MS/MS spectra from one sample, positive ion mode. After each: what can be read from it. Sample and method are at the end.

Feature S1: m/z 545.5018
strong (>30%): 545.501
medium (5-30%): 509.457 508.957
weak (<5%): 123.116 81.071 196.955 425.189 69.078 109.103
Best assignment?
By mass alone: 123.116 C9H15+, 81.071 C6H9+. No confident formula. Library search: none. It comes off at 9.4 min.

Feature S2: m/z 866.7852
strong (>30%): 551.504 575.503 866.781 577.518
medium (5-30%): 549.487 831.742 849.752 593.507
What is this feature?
Ion C53H104NO7+, likely [M+NH4]+ of C53H100O7; structure open. Class: Glycerolipids. Estimated probability 0.96. It comes off at 9.4 min.
Peak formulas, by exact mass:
  549.487: C35H65O4+
  551.504: C35H67O4+
  577.518: C37H69O4+
  831.742: C53H99O6+
  849.752: C53H101O7+
  866.781: precursor

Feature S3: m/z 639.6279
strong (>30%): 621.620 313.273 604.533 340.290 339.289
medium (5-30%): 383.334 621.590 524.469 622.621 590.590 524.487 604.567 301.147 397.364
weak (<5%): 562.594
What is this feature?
Ion formula probably C41H83O4+. This ion alone may not settle the call. Estimated probability 0.72. It comes off at 9.6 min.
Peak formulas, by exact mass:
  313.273: C19H37O3+
  339.289: C21H39O3+
  621.620: C41H81O3+

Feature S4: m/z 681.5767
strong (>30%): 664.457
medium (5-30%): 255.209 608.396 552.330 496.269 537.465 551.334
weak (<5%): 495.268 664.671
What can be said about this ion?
Ion formula probably C40H77N2O6+. This spectrum alone may not be enough to confirm it. It comes off at 9.7 min.

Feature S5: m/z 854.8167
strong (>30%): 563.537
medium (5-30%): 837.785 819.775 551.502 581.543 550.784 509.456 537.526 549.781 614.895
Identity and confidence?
Composition C53H108NO6+; not identified further. It comes off at 9.9 min.

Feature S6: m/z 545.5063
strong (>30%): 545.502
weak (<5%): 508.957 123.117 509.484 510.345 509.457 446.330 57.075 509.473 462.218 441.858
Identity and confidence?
Neutral losses: 2 H2O to 509.484. By mass alone: 123.117 C9H15+. No confident formula. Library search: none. It comes off at 9.9 min.

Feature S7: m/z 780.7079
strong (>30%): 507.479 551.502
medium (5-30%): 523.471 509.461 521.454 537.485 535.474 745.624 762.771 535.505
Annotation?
Ion formula probably C48H94NO6+. It comes off at 10.0 min.
Peak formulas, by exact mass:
  507.479: C33H63O3+
  521.454: C33H61O4+
  523.471: C33H63O4+
  535.474: C34H63O4+
  535.505: C35H67O3+
  537.485: C34H65O4+
  551.502: C35H67O4+

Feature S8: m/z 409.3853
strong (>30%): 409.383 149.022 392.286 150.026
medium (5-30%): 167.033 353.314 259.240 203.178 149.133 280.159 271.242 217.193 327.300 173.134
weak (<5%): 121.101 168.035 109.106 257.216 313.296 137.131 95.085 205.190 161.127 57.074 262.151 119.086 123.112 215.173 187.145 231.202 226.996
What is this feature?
By mass alone: 149.133 C11H17+, 121.101 C9H13+, 95.085 C7H11+. No confident formula. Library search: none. It comes off at 10.1 min.

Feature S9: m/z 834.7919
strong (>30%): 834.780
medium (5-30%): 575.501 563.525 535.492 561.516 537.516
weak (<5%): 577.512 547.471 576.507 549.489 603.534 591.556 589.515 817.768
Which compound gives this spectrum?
Composition C53H104NO5+; not identified further. It comes off at 10.1 min.

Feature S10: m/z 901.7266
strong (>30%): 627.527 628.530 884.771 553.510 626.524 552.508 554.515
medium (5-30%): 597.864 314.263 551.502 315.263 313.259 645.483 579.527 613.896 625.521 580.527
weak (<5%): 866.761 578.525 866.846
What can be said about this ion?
Composition C57H98NaO6+; not identified further. This ion alone may not settle the call. It comes off at 10.3 min.

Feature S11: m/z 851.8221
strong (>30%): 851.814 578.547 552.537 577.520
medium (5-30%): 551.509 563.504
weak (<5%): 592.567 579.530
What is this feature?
Ion formula probably C54H108NO5+. The selected precursor is its M+1 isotope peak. Estimated probability 0.58. It comes off at 10.4 min.

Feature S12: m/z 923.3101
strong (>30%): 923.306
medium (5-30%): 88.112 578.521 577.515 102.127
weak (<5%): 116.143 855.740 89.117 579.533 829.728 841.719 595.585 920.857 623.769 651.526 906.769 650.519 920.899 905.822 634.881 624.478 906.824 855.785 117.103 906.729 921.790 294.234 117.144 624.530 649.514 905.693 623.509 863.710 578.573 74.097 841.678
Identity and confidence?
By mass alone: 116.143 C7H18N+, 102.127 C6H16N+, 88.112 C5H14N+, 74.097 C4H12N+. No confident formula. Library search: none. It comes off at 10.5 min.

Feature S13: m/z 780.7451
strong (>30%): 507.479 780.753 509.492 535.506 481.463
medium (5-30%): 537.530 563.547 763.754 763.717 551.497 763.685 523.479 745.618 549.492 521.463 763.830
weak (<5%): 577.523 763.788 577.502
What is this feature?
Neutral losses: NH3 to 763.717. No confident formula. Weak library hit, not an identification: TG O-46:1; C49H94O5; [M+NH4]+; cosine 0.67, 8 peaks. It comes off at 10.5 min.

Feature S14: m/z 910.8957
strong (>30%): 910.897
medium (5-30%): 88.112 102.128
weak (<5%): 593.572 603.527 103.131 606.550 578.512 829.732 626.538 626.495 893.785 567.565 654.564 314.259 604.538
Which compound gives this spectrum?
By mass alone: 102.128 C6H16N+, 88.112 C5H14N+. No confident formula. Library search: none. It comes off at 10.5 min.

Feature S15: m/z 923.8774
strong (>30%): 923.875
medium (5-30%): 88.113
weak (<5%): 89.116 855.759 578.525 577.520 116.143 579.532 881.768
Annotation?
Ion formula probably C57H115N2O6+. This ion alone may not settle the call. Estimated probability 0.51. It comes off at 10.5 min.
Peak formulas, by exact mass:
  88.113: C5H14N+
  116.143: C7H18N+
  579.532: C37H71O4+
  923.875: precursor

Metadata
Source: Mus musculus
Study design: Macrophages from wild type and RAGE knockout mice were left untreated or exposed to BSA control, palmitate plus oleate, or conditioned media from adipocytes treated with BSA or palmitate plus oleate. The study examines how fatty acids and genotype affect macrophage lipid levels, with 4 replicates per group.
Genotype: wild type
Method: QTOF positive mode
Material: macrophages
Treatment: palmitate + oleate
Dataset: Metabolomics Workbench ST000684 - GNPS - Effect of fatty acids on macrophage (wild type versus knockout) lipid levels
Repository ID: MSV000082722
